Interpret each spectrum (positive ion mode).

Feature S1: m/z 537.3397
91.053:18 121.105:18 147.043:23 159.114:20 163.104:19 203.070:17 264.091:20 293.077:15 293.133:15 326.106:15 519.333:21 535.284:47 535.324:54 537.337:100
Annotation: Ion formula probably C28H50NaO8+. Elutes at 232 s.

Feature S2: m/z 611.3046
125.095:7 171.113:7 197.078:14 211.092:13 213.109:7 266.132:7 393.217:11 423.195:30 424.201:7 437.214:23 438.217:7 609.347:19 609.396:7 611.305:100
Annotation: The ion is C29H48NaO12+. This scan alone may not settle the call. Elutes at 296 s.

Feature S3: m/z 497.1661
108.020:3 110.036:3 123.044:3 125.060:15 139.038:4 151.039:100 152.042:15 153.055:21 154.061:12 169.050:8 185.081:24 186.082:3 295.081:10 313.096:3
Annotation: [M+H]+ of C23H28O12; a weak lead is COc1cc(C(=O)OCC2OC(Oc3cc(OC)c(OC)c(OC)c3)C(O)C(O)C2O)ccc1O or something close to it. Class: Tannins. Confidence 0.51. Elutes at 213 s.
Peak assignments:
295.081 C14H15O7+
185.081 C9H13O4+
169.050 C8H9O4+
153.055 C8H9O3+
151.039 C8H7O3+
125.060 C7H9O2+
Ranked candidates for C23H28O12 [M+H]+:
COc1cc(C(=O)OCC2OC(Oc3cc(OC)c(OC)c(OC)c3)C(O)C(O)C2O)ccc1O 0.51
other 0.49

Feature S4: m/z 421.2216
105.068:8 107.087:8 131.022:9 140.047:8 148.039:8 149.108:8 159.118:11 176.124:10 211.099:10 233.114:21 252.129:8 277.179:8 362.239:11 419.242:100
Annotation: Unassigned. Elutes at 276 s.

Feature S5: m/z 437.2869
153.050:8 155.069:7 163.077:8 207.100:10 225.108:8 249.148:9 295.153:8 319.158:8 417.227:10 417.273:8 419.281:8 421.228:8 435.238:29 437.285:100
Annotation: Unknown. Elutes at 235 s.

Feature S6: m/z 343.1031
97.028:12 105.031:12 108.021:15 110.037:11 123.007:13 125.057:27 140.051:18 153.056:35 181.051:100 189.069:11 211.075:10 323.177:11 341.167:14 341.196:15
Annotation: Ion formula probably C15H19O9+. This scan alone may not settle the call. Elutes at 186 s.

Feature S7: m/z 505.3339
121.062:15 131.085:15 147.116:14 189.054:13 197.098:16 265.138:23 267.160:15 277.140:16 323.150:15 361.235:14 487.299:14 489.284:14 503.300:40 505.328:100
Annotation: Low-mass fragments fit 147.116 C11H15+, 131.085 C10H11+. Elutes at 259 s.

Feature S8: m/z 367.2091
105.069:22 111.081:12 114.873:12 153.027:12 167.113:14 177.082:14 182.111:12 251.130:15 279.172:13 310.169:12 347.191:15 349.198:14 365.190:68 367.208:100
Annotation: Ion formula probably C18H32NaO6+. Elutes at 204 s.

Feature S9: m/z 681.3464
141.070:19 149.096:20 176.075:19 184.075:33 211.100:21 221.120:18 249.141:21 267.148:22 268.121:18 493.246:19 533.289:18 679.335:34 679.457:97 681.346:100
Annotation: Low-mass fragments fit 141.070 C11H9+. Elutes at 299 s.

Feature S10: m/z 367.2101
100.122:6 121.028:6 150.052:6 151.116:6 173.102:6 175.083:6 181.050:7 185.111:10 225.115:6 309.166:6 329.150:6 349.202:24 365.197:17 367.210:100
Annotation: Ion formula probably C18H32NaO6+. This scan alone may not settle the call. Elutes at 209 s.

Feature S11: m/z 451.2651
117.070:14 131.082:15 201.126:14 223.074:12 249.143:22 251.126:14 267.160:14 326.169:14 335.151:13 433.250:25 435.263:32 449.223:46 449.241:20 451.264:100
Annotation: Low-mass fragments fit 117.070 C9H9+. Elutes at 221 s.

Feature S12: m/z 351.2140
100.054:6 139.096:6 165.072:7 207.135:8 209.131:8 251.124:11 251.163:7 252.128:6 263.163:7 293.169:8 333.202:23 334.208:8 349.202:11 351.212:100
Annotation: Neutral losses: H2O to 333.202. Elutes at 215 s.

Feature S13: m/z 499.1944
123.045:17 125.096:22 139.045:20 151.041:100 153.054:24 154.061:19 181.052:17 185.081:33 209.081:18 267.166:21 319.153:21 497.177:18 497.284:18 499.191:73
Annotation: Ion formula probably C25H32NaO9+. Another ion of the same compound would help confirm this. Elutes at 210 s.

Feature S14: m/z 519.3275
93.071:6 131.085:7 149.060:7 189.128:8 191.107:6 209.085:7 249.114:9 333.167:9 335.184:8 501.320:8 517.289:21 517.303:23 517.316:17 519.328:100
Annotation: Ion formula probably C28H48NaO7+. This scan alone may not settle the call. Elutes at 277 s.

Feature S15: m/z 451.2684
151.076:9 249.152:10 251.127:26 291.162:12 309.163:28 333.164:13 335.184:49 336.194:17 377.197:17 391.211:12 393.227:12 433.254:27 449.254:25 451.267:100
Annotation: Candidate ion formulas, none certain: C24H36N4NaO3+ (80% of fragment height). Elutes at 247 s.

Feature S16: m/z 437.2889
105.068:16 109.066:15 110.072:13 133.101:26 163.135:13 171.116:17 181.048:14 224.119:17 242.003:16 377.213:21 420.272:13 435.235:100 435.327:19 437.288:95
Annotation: Low-mass fragments fit 171.116 C13H15+, 133.101 C10H13+. Elutes at 236 s.

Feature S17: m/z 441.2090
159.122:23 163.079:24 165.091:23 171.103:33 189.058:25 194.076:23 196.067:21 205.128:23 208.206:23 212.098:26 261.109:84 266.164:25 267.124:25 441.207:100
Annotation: Ion formula probably C20H34NaO9+. Another ion of the same compound would help confirm this. Elutes at 250 s.

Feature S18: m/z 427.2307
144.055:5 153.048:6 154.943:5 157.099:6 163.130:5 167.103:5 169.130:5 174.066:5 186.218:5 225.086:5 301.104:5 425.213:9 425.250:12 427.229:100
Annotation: The ion is C20H36NaO8+. Another ion of the same compound would help confirm this. Elutes at 254 s.

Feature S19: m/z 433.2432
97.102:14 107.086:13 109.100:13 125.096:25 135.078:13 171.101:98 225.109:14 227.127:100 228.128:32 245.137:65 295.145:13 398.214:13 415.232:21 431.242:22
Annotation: Ion formula probably C21H37O9+. Elutes at 261 s.
Peak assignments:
415.232 C21H35O8+ (H2O lost)
245.137 C12H21O5+
227.127 C12H19O4+
171.101 C9H15O3+
125.096 C8H13O+
107.086 C8H11+
97.102 C7H13+

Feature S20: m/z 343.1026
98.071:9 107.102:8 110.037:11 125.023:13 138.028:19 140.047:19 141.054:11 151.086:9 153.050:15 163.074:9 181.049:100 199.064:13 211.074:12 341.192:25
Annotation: Ion formula probably C15H19O9+. Confidence 0.84. Elutes at 185 s.
Peak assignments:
181.049 C9H9O4+
163.074 C10H11O2+
141.054 C7H9O3+
140.047 C7H8O3+•
125.023 C6H5O3+
110.037 C6H6O2+•

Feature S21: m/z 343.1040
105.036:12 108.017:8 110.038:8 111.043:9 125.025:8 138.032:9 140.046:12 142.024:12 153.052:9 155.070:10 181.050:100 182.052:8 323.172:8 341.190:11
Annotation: Ion formula probably C15H19O9+. Confidence 0.58. Elutes at 188 s.
Peak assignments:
181.050 C9H9O4+
155.070 C8H11O3+
140.046 C7H8O3+•
111.043 C6H7O2+

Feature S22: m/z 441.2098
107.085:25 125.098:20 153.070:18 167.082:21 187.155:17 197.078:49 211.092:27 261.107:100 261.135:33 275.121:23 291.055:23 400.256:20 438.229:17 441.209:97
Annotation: Ion formula probably C20H34NaO9+. Another ion of the same compound would help confirm this. Elutes at 249 s.

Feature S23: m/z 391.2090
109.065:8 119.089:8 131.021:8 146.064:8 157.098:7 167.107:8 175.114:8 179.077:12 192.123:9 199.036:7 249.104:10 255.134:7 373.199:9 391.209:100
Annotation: Ion formula probably C20H32NaO6+. This scan alone may not settle the call. Elutes at 246 s.

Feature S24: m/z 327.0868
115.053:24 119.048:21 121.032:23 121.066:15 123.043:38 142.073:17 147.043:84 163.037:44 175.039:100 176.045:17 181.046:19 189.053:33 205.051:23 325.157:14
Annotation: The ion is C18H15O6+. This scan alone may not settle the call. Elutes at 184 s.

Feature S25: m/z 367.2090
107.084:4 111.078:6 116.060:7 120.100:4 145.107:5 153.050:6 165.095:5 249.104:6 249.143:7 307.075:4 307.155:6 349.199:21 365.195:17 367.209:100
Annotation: Ion formula probably C18H32NaO6+. Elutes at 208 s.

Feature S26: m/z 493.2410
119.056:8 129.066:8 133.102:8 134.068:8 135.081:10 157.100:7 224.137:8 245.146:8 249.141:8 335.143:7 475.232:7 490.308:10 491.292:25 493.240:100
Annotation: Neutral losses: H2O to 475.232. Low-mass fragments fit 135.081 C9H11O+. Elutes at 283 s.

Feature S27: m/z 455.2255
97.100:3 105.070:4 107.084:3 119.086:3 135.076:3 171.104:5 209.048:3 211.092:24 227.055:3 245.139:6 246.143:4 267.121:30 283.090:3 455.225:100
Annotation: Ion formula probably C21H36NaO9+. This scan alone may not settle the call. Confidence 0.82. Elutes at 259 s.
Peak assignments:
455.225 C21H36NaO9+ (precursor)
245.139 C12H21O5+
227.055 C10H11O6+
119.086 C9H11+
105.070 C8H9+

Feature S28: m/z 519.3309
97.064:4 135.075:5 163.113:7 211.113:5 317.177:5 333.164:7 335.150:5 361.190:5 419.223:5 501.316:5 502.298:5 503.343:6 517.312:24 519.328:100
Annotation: Ion formula probably C28H48NaO7+. This scan alone may not settle the call. Elutes at 278 s.

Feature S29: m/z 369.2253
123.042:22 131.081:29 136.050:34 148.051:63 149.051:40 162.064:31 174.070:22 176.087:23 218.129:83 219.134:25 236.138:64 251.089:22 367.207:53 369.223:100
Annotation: Low-mass fragments fit 131.081 C5H11N2O2+. Elutes at 189 s.

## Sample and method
Organism listed for the study: Homo sapiens
Instrument: maXis
Study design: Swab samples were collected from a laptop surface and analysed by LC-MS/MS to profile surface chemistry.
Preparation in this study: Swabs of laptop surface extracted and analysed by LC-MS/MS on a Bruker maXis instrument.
Sample: material: laptop surface swab; setting: laptop surface
Data set: laptop v3
Tags: Laptop
MassIVE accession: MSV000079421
